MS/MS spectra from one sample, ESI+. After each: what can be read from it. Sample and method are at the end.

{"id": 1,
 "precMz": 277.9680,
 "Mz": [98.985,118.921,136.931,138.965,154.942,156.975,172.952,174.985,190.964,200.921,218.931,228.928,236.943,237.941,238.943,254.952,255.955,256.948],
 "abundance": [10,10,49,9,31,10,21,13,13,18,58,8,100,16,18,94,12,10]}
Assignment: Likely inorganic or metal-containing ion. Retention time: 0.3 min.

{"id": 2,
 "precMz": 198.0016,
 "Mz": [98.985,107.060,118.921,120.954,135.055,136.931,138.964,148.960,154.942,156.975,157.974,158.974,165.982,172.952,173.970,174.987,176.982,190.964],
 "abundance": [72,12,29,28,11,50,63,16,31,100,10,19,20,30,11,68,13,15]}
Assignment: Likely inorganic or metal-containing ion. Retention time: 0.3 min.

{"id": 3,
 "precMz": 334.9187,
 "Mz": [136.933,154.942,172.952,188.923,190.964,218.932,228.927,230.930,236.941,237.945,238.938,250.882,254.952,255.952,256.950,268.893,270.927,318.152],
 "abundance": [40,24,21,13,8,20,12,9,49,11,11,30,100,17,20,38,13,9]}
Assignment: Likely inorganic or metal-containing ion. Retention time: 0.3 min.

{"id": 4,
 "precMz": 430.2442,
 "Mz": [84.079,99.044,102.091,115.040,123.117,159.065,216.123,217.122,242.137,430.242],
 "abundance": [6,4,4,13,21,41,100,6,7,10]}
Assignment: [M+H]+ of C21H35NO8, probably COC(=O)CCC(=O)OCCN1C(C)(C)CC(OC(=O)CCC(=O)OC)CC1(C)C. Retention time: 3.5 min.
Candidates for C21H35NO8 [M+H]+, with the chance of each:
COC(=O)CCC(=O)OCCN1C(C)(C)CC(OC(=O)CCC(=O)OC)CC1(C)C, p=0.78
none of these, p=0.22
Peak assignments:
m/z 99.044 C5H7O2+
m/z 102.091 C5H12NO+
m/z 115.040 C5H7O3+ (*C(=O)CCC(=O)OC)
m/z 123.117 C9H15+
m/z 159.065 C7H11O4+ (*CCOC(=O)CCC(=O)OC)
m/z 216.123 C10H18NO4+
m/z 217.122 C14H17O2+
m/z 242.137 C12H20NO4+
m/z 430.242 C21H36NO8+ (precursor)

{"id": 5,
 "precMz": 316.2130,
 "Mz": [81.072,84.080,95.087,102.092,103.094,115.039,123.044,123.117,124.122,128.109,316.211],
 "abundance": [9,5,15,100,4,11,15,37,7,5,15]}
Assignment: Ion C16H30NO5+, likely [M+H]+ of C16H29NO5; structure open. Class: Fatty Acyls. Retention time: 2.6 min.
Candidates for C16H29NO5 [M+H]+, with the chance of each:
COC(=O)CCC(=O)OCCN1C(C)(C)CC(O)CC1(C)C, p=0.11
CC1(C)CC(OC(=O)CCCC(=O)O)CC(C)(C)N1CCO (in silico), p=0.03
COC(=O)CCC(=O)OC1CC(C)(C)N(CCO)C(C)(C)C1 (in silico), p=0.03
none of these, p=0.83
Peak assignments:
m/z 84.080 C5H10N+
m/z 95.087 C7H11+
m/z 102.092 C5H12NO+
m/z 115.039 C5H7O3+
m/z 123.117 C9H15+
m/z 316.211 C16H30NO5+ (precursor)

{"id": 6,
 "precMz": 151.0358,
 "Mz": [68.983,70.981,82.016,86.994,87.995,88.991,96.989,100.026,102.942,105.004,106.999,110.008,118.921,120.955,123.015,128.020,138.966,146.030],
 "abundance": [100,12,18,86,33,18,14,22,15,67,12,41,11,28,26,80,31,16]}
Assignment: Probably not a sample metabolite as such: magnesium adduct ion, MgC5H7N2O2+. Retention time: 0.2 min.

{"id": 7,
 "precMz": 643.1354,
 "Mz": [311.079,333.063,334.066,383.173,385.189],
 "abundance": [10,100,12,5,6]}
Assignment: Ion formula probably C24H28N8NaO8S2+. A better scan would help confirm this. Retention time: 3.9 min.

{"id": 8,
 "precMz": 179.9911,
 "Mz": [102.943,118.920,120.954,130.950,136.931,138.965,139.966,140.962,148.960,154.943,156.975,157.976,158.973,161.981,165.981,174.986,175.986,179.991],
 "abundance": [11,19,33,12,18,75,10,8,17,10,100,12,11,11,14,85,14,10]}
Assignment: Likely inorganic or metal-containing ion. Retention time: 0.2 min.

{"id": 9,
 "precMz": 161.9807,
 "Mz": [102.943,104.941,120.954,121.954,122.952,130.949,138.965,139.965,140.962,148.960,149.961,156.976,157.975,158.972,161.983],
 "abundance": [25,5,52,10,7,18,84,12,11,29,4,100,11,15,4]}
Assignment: Likely inorganic or metal-containing ion. Retention time: 0.3 min.

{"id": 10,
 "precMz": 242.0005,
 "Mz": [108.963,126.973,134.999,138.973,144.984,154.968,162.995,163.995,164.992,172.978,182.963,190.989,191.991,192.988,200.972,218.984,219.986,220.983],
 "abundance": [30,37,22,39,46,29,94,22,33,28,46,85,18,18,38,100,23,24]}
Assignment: Likely inorganic or metal-containing ion. Retention time: 0.2 min.

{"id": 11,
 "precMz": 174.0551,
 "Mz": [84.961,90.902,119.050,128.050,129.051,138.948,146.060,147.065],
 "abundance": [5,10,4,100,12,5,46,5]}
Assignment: [M+H]+ of C10H7NO2; best candidate, uncertain: 2-quinolinecarboxylic acid, O=C(O)c1ccc2ccccc2n1. Retention time: 1.4 min.
Candidates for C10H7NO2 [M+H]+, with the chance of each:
2-quinolinecarboxylic acid, O=C(O)c1ccc2ccccc2n1, p=0.64
none of these, p=0.36
Peak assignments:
m/z 119.050 C8H7O+ (loss of C2HNO)
m/z 128.050 C9H6N+ (loss of CH2O2)
m/z 146.060 C9H8NO+ (loss of CO)

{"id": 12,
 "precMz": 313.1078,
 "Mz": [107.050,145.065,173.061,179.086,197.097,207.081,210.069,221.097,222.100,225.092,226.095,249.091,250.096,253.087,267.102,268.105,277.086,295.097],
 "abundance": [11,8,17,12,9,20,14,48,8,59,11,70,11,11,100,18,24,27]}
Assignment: Ion C18H17O5+, likely [M+H]+ of C18H16O5; structure open. Retention time: 3.7 min.
Peak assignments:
m/z 107.050 C7H7O+
m/z 145.065 C10H9O+
m/z 173.061 C11H9O2+
m/z 179.086 C14H11+
m/z 197.097 C14H13O+
m/z 207.081 C15H11O+
m/z 221.097 C16H13O+ (loss of C2H4O4)
m/z 225.092 C15H13O2+ (loss of C3H4O3)
m/z 249.091 C17H13O2+ (loss of CH2O2 + H2O)
m/z 253.087 C16H13O3+ (loss of C2H4O2)
m/z 267.102 C17H15O3+ (loss of CH2O2)
m/z 277.086 C18H13O3+ (loss of 2 H2O)
m/z 295.097 C18H15O4+ (loss of H2O)

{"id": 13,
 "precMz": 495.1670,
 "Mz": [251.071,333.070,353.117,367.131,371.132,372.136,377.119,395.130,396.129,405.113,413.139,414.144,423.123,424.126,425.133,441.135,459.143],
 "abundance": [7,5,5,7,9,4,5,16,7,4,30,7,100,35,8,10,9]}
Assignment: Ion formula probably C27H27O9+. Retention time: 3.9 min.
Peak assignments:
m/z 251.071 C16H11O3+
m/z 353.117 C24H17O3+
m/z 367.131 C25H19O3+
m/z 377.119 C26H17O3+
m/z 395.130 C26H19O4+
m/z 405.113 C27H17O4+ (loss of H10O5)
m/z 413.139 C26H21O5+ (loss of CH6O4)
m/z 423.123 C27H19O5+ (loss of H8O4)
m/z 441.135 C27H21O6+ (loss of 3 H2O)
m/z 459.143 C27H23O7+ (loss of 2 H2O)

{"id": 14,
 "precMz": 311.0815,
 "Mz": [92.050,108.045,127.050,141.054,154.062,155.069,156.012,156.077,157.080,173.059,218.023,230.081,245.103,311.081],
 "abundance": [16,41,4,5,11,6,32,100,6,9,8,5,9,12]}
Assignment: [M+H]+ of C12H14N4O4S, probably Sulfadimethoxine, COc1cc(NS(=O)(=O)c2ccc(N)cc2)nc(OC)n1. Class: Benzene and substituted derivatives. Retention time: 3.9 min.
Candidates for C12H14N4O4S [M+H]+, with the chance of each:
Sulfadimethoxine, COc1cc(NS(=O)(=O)c2ccc(N)cc2)nc(OC)n1, p=0.79
sulphamoprine, COc1cc(OC)nc(NS(=O)(=O)c2ccc(N)cc2)n1, p=0.09
Sulfadoxine, COc1ncnc(NS(=O)(=O)c2ccc(N)cc2)c1OC, p=0.05
none of these, p=0.07
Peak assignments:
m/z 92.050 C6H6N+ (*c1ccc(N)cc1)
m/z 108.045 C6H6NO+
m/z 127.050 C5H7N2O2+
m/z 141.054 C7H9O3+
m/z 154.062 C6H8N3O2+ (*Nc1cc(OC)nc(OC)n1)
m/z 156.012 C6H6NO2S+ (*S(=O)(=O)c1ccc(N)cc1)
m/z 156.077 C6H10N3O2+ (*Nc1cc(OC)nc(OC)n1)
m/z 218.023 C6H8N3O4S+ (*S(=O)(=O)Nc1cc(OC)nc(OC)n1)
m/z 245.103 C12H13N4O2+ (loss of H2O2S)
m/z 311.081 C12H15N4O4S+ (precursor)

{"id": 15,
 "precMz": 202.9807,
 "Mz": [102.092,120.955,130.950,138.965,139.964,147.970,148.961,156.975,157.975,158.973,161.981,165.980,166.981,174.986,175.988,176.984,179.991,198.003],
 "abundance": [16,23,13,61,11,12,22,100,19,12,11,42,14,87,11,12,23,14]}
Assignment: Likely inorganic or metal-containing ion. Retention time: 0.2 min.

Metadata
Organism: Ceratotherium simum simum
Mass spectrometer: maXis
Preparation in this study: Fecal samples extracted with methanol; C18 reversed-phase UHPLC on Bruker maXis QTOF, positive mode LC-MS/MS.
Extract: methanol
Material: feces
Method: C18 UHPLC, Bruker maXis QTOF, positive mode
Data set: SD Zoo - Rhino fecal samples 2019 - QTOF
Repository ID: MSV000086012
